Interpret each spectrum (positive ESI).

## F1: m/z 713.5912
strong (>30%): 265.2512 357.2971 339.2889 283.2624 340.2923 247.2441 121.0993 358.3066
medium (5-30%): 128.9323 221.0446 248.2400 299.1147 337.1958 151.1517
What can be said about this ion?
Ion formula probably C42H81O8+. This ion alone may not settle the call. It comes off at 7.6 min.

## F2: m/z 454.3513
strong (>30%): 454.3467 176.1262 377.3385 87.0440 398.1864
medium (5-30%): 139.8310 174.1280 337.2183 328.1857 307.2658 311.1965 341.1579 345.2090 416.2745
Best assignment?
Fragments with one fitting formula: 174.1280 C12H16N+, 87.0440 C4H7O2+. It comes off at 6.3 min.

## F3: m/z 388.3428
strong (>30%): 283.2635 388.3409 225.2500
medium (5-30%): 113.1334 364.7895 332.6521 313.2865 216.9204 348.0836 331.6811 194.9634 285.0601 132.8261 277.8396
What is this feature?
Ion formula probably C22H46NO4+. Some main peaks are unassigned, so the spectrum may be mixed. It comes off at 7.4 min.

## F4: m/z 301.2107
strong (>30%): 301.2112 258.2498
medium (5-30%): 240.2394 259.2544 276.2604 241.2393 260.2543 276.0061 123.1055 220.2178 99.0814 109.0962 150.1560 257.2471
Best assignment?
Fragments with one fitting formula: 99.0814 C6H11O+. It comes off at 7.9 min.

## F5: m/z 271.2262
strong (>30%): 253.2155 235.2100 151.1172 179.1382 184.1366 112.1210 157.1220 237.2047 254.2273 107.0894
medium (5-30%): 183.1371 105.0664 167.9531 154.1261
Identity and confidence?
Ion formula probably C16H31O3+. Some main peaks are unassigned, so the spectrum may be mixed. It comes off at 6.9 min.

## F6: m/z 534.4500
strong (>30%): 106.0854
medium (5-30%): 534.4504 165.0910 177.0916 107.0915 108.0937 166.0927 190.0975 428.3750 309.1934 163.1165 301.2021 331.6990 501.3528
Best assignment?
Fragments with one fitting formula: 106.0854 C4H12NO2+. Tentative formulas, best first: C33H60NO4+ 0.32. It comes off at 8.0 min.

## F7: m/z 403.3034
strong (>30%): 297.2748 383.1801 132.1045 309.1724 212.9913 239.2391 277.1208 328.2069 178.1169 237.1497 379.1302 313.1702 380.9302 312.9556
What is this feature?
Ion formula probably C22H43O6+. This scan alone may not settle the call. Some main peaks are unassigned, so the spectrum may be mixed. It comes off at 6.7 min.

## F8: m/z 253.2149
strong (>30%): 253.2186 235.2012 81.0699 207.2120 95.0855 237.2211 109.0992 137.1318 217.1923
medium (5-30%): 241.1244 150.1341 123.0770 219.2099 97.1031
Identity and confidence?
Mass differences fit 2 H2O to 217.1923. Fragments with one fitting formula: 95.0855 C7H11+, 81.0699 C6H9+. It comes off at 6.4 min.

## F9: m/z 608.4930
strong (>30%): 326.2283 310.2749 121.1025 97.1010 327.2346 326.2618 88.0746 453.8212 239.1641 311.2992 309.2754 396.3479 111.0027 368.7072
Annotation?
Fragments with one fitting formula: 121.1025 C9H13+, 97.1010 C7H13+, 88.0746 C4H10NO+. It comes off at 7.8 min.

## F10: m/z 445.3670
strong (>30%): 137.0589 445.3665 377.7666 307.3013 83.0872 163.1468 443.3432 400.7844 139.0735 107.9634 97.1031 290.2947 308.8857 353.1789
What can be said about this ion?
Ion formula probably C29H49O3+. Some main peaks are unassigned, so the spectrum may be mixed. It comes off at 9.2 min.

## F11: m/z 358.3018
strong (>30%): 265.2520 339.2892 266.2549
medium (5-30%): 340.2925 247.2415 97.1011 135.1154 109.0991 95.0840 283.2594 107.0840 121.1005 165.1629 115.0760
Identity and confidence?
Fragments with one fitting formula: 97.1011 C7H13+. It comes off at 7.5 min.

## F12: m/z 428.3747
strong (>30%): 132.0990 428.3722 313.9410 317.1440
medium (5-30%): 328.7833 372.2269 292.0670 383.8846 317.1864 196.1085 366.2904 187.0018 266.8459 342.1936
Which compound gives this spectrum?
Ion formula probably C25H50NO4+. Some main peaks are unassigned, so the spectrum may be mixed. It comes off at 6.8 min.

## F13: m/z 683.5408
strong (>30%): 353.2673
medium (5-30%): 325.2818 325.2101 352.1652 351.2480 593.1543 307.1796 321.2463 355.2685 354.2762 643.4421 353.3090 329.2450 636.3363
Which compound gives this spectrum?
The ion is C38H76NaO8+. This ion alone may not settle the call. Some main peaks are unassigned, so the spectrum may be mixed. It comes off at 7.5 min.

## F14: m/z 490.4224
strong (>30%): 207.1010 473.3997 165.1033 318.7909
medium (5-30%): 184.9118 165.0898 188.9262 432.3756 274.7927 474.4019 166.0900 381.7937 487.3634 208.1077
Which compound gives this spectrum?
Ion formula probably C31H56NO3+. This scan alone may not settle the call. Some main peaks are unassigned, so the spectrum may be mixed. It comes off at 9.5 min.

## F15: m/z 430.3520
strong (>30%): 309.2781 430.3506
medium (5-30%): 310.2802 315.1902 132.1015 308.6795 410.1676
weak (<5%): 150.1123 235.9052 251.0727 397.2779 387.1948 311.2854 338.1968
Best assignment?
Tentative formulas, best first: C24H48NO5+ 0.12. It comes off at 6.5 min.

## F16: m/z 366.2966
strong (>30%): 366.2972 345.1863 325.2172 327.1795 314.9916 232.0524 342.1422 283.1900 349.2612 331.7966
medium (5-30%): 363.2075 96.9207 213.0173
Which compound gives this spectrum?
The ion is C20H41NNaO3+. This ion alone may not settle the call. Some main peaks are unassigned, so the spectrum may be mixed. It comes off at 6.9 min.

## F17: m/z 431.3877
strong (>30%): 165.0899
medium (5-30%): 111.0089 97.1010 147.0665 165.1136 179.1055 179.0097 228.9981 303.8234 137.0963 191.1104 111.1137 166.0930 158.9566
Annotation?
Fragments with one fitting formula: 97.1010 C7H13+. Tentative formulas, best first: C29H51O2+ 0.32. It comes off at 8.6 min.

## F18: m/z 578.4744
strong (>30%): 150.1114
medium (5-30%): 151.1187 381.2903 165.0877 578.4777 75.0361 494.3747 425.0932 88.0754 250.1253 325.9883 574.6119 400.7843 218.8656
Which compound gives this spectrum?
Fragments with one fitting formula: 150.1114 C6H16NO3+, 88.0754 C4H10NO+. It comes off at 8.1 min.

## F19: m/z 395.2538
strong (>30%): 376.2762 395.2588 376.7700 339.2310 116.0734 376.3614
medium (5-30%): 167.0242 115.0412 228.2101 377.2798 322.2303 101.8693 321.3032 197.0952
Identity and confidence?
Ion formula probably C21H40KO4+. This ion alone may not settle the call. Some main peaks are unassigned, so the spectrum may be mixed. It comes off at 7.6 min.

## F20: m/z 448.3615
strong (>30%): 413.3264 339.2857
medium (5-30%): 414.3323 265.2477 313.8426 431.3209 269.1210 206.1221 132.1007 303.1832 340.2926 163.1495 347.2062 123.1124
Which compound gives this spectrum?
Ion formula probably C24H50NO6+. This ion alone may not settle the call. Confidence 0.66. It comes off at 7.3 min.
Fragment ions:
  132.1007 C6H14NO2+
  413.3264 C24H45O5+ loss of H2O + NH3

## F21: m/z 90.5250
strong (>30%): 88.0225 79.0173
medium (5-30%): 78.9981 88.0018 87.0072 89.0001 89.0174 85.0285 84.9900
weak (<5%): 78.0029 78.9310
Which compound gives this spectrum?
No confident match or formula. It comes off at 10.0 min.

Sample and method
Study organism: Homo sapiens
MS platform: maXis
Material: personal beauty product
Method: UPLC-Q-TOF maXis positive mode
Study: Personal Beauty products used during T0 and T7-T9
